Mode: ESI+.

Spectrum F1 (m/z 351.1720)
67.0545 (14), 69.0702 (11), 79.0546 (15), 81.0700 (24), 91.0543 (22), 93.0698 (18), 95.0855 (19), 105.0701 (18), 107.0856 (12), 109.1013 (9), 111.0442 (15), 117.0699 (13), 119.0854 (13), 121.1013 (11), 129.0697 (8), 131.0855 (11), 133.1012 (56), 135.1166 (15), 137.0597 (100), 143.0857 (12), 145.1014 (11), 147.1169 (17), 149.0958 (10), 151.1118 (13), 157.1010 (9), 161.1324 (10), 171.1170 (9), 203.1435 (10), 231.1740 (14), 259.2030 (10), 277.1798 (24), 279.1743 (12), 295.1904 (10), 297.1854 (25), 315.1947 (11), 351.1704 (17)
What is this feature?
Assigned ions: 297.1854 C20H25O2+, 137.0597 C8H9O2+, 133.1012 C10H13+. Ion formula probably C20H28ClO3+. Estimated probability 0.70. RT = 278 s

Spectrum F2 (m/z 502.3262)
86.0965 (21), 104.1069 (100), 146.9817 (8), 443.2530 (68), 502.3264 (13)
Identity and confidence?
Main product ions: 443.2530 C21H41NaO6P+, 104.1069 C5H14NO+. Ion C24H50NNaO6P+, likely [M+Na]+ of C24H50NO6P; structure open. Class: Glycerophospholipids. Estimated probability 1.00. RT = 365 s

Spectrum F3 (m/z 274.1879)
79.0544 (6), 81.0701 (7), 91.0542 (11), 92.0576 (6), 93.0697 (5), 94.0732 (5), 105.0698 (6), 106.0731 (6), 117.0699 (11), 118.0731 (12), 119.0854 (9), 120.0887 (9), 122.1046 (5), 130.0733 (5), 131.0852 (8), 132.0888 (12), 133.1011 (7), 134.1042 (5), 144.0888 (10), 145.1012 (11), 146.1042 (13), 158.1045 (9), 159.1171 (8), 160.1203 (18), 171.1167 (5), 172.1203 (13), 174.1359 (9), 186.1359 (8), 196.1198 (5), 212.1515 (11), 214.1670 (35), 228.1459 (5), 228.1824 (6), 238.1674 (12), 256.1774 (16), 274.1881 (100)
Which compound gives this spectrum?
The ion is C18H25O2+. What was isolated is the M+1 isotope of that ion. RT = 350 s

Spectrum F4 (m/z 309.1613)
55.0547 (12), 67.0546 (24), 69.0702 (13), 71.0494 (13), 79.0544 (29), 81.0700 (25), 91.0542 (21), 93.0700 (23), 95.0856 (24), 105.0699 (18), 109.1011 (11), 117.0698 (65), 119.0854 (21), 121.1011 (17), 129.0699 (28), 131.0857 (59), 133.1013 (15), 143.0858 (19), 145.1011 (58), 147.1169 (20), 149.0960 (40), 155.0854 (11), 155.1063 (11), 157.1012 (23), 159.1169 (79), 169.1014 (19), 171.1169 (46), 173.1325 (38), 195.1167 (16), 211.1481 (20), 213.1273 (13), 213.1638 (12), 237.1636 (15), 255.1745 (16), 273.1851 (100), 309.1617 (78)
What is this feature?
Peaks explained: 273.1851 C18H25O2+, 159.1169 C12H15+, 117.0698 C9H9+. Ion formula probably C18H26ClO2+. Estimated probability 0.69. RT = 315 s

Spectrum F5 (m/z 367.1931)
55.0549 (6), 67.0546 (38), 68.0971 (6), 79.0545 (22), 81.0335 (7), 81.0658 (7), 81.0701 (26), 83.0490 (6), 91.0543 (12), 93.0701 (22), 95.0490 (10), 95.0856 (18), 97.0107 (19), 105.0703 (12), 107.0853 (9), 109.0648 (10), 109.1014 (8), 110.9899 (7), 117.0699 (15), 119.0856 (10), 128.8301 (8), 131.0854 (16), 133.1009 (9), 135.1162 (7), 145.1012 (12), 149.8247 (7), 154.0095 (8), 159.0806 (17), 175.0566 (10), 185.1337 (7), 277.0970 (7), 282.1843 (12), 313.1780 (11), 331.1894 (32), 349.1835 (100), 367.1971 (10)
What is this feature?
Candidate ion formulas, none certain: C20H31O4S+ (score 0.85, explains 89%). If C20H31O4S+: fragments: 349.1835 C20H29O3S+, 331.1894 C20H27O4+, 81.0701 C6H9+, 67.0546 C5H7+. Losses from the precursor: H2O to 349.1835. RT = 293 s

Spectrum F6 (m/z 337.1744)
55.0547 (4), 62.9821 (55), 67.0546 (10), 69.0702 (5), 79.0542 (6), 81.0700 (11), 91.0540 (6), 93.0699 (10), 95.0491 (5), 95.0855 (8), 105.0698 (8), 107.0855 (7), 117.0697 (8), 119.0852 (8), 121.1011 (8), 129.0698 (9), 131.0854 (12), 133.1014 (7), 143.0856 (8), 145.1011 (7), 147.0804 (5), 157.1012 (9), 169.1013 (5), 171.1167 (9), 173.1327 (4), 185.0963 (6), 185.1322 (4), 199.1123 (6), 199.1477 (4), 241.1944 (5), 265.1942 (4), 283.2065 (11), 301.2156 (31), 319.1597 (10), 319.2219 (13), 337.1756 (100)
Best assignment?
Low-mass fragments fit 171.1167 C13H15+, 157.1012 C12H13+, 131.0854 C10H11+, 129.0698 C10H9+, 95.0855 C7H11+, 93.0699 C7H9+, 81.0700 C6H9+, 67.0546 C5H7+. RT = 352 s

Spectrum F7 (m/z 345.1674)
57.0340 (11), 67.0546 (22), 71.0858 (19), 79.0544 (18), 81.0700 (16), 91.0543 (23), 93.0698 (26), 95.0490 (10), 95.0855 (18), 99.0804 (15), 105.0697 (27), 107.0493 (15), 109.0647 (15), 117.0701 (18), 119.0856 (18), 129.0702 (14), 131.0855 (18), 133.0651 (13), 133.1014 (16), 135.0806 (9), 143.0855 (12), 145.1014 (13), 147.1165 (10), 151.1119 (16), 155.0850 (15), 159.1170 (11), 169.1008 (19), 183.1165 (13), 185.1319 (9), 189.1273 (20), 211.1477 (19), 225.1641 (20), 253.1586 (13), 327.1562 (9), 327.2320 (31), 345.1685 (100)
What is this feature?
Main product ions: 105.0697 C8H9+, 93.0698 C7H9+. Ion formula probably C18H26NaO5+. Estimated probability 0.53. RT = 269 s

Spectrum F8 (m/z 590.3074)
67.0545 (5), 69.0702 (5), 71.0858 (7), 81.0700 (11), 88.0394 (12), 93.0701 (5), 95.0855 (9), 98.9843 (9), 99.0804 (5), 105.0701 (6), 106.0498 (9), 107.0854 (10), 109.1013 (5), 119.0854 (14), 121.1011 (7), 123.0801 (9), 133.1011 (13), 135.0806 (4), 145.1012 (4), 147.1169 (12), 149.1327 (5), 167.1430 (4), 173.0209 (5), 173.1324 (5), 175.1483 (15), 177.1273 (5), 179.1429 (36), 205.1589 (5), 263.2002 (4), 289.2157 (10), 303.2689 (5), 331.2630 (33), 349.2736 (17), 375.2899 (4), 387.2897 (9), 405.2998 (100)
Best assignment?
Peaks explained: 405.2998 C25H41O4+, 349.2736 C22H37O3+, 331.2630 C22H35O2+, 179.1429 C12H19O+. Ion C28H49NO10P+, likely [M+H]+ of C28H48NO10P; structure open. Estimated probability 0.72. RT = 316 s.
Possible structures for C28H48NO10P [M+H]+ (probability): 0.06 CCCCCc1oc(C=CCCCCCCCCC(=O)OCC(O)COP(=O)(O)OCC(N)C(=O)O)c(C)c1C (in silico) | 0.05 CCCCCc1oc(C=CCCCCCCCCC(=O)OC(CO)COP(=O)(O)OCC(N)C(=O)O)c(C)c1C (in silico) | 0.89 other

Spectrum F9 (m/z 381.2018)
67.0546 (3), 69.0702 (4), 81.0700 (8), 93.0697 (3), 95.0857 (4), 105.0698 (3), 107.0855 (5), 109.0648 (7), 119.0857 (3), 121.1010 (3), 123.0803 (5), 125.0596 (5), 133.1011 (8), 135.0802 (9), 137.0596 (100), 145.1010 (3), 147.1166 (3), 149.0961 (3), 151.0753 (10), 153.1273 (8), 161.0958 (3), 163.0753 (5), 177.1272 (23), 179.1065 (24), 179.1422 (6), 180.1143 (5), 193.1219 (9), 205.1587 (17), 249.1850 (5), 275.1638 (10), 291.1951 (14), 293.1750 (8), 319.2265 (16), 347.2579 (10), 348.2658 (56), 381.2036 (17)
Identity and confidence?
Ion formula probably C19H29N2O6+. A better scan would help confirm this. Estimated probability 0.70. RT = 363 s

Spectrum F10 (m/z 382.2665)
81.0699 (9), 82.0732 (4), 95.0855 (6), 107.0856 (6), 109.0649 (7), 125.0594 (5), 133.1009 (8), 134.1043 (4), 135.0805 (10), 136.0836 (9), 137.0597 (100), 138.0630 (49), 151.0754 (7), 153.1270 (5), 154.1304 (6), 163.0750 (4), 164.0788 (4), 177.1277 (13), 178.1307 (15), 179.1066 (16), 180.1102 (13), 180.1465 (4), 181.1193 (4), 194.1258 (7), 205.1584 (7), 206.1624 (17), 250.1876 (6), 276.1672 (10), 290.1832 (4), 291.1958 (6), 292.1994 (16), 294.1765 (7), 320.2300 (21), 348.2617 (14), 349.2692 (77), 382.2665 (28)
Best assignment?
Low-mass fragments fit 135.0805 C9H11O+, 133.1009 C10H13+, 109.0649 C7H9O+, 107.0856 C8H11+, 95.0855 C7H11+, 81.0699 C6H9+. RT = 362 s

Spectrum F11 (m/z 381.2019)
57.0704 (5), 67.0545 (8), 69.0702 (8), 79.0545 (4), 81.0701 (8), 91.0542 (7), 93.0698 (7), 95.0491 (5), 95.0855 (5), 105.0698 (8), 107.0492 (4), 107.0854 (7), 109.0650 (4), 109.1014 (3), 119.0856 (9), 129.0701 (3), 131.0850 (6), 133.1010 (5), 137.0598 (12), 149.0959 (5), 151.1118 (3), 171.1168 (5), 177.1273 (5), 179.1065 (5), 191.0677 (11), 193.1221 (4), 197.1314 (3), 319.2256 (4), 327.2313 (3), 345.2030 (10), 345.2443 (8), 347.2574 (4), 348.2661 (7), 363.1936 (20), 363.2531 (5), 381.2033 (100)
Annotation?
Ion formula probably C22H30NaO4+. Estimated probability 0.70. RT = 339 s

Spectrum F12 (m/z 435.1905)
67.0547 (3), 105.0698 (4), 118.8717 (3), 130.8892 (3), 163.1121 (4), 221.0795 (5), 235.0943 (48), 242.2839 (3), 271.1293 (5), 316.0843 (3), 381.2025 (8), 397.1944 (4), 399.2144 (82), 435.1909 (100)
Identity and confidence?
Losses from the precursor: HCl to 399.2144. Low-mass fragments fit 105.0698 C8H9+. RT = 330 s

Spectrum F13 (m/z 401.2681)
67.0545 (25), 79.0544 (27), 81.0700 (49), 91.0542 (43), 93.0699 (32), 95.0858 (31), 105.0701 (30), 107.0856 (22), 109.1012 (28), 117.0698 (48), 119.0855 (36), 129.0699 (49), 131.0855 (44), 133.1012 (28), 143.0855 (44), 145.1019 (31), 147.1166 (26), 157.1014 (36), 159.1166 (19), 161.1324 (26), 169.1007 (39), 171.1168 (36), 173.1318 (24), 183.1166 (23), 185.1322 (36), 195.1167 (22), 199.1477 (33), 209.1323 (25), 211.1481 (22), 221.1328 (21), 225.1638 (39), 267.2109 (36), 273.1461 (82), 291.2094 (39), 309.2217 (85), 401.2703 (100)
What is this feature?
Fragments: 309.2217 C22H29O+, 129.0699 C10H9+, 117.0698 C9H9+, 81.0700 C6H9+. Tentatively the lipid MG 22:6;O (C25H38O5, [M+H-H2O]+). Estimated probability 0.62. RT = 357 s

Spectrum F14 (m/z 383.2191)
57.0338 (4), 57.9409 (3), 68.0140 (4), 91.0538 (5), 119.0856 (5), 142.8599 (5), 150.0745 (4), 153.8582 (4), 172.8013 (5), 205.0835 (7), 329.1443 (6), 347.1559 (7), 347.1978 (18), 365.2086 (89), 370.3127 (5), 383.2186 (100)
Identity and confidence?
Peaks explained: 365.2086 C22H30NaO3+, 205.0835 C10H14NaO3+, 119.0856 C9H11+. Tentatively Iloprost, CC#CCC(C)C(O)C=CC1C(O)CC2CC(=CCCCC(=O)O)CC21 (C22H32O4, [M+Na]+). Estimated probability 0.64. RT = 314 s.
Possible structures for C22H32O4 [M+Na]+ (probability): 0.64 Iloprost, CC#CCC(C)C(O)C=CC1C(O)CC2CC(=CCCCC(=O)O)CC21 | 0.11 O=C(O)CCCC=C1CC2CC(O)C(C#CC(O)C3CCCCC3)C2C1 | 0.04 CC#CCC(C)CC=C(O)C1C(O)CC2C=C(CCCCC(=O)O)CC21 | 0.04 O=C(O)CCCC=C1CC2C1CCC(O)C2C#CCC1(O)CCCCC1 | 0.17 other

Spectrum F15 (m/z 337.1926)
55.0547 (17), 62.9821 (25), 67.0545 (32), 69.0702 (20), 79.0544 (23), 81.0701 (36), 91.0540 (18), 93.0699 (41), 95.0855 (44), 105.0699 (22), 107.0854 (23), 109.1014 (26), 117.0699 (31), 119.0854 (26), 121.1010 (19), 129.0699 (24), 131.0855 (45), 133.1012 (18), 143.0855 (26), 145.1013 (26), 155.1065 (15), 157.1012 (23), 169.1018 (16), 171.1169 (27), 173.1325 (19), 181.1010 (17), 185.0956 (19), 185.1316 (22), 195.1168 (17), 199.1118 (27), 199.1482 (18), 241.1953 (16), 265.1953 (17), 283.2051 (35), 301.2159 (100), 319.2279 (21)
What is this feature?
Candidate ion formulas, none certain: C20H30ClO2+ (score 0.30, explains 87%). Losses from the precursor: HCl to 301.2159. Low-mass fragments fit 171.1169 C13H15+, 143.0855 C11H11+, 131.0855 C10H11+, 117.0699 C9H9+, 95.0855 C7H11+, 93.0699 C7H9+, 81.0701 C6H9+, 67.0545 C5H7+. RT = 348 s

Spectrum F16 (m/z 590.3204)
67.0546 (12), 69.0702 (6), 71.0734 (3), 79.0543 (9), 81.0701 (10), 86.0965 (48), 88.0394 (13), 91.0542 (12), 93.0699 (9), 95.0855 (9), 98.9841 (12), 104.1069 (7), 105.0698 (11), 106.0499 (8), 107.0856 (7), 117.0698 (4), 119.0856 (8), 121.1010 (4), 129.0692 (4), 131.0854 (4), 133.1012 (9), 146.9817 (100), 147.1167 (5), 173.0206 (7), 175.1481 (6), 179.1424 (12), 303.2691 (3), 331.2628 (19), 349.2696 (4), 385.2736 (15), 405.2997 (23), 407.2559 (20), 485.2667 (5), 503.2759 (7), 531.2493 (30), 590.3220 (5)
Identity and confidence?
Peaks explained: 146.9817 C2H5NaO4P+, 86.0965 C5H12N+. Tentatively the lipid LPC 22:6 (C30H50NO7P, [M+Na]+). Estimated probability 0.58. RT = 360 s

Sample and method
Source given for the study: environmental samples
Instrument: Q Exactive
Study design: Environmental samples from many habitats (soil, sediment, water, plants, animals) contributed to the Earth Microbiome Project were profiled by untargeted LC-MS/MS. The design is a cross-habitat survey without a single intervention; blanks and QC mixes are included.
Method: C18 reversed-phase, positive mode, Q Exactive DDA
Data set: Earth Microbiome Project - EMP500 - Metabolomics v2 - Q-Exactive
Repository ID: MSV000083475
